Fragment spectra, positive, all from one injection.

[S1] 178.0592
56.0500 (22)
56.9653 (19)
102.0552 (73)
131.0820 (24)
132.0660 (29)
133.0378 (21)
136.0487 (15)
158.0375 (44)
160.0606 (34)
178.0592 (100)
Ion formula C6H9N3NaO2+; adduct and structure open. This ion alone may not settle the call. Eluted at 0.3 min.

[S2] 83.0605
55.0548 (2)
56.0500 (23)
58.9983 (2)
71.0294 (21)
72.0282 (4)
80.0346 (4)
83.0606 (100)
Ion formula C4H7N2+; adduct and structure open. A better scan would help confirm this. Eluted at 0.4 min.

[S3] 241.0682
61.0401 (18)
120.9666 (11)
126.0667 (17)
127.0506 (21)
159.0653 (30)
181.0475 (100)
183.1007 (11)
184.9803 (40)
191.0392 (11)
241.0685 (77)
Tentatively triacetin, CC(=O)OCC(COC(C)=O)OC(C)=O (C9H14O6, [M+Na]+). Likely class: Glycerolipids. Confidence 0.65. Eluted at 0.4 min.
Ranked candidates for C9H14O6 [M+Na]+: triacetin, CC(=O)OCC(COC(C)=O)OC(C)=O, p=0.65; 1,1-diacetyloxypropan-2-yl acetate, CC(=O)OC(C)C(OC(C)=O)OC(C)=O, p=0.08; none of these, p=0.27
Fragment ions: 159.0653 = C7H11O4+; 181.0475 = C7H10NaO4+; 241.0685 = precursor

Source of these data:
Species: Mus musculus
Acquired on: Q Exactive
Preparation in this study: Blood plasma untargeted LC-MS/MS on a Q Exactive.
Sample metadata: material: blood plasma; time: 10 weeks
Study: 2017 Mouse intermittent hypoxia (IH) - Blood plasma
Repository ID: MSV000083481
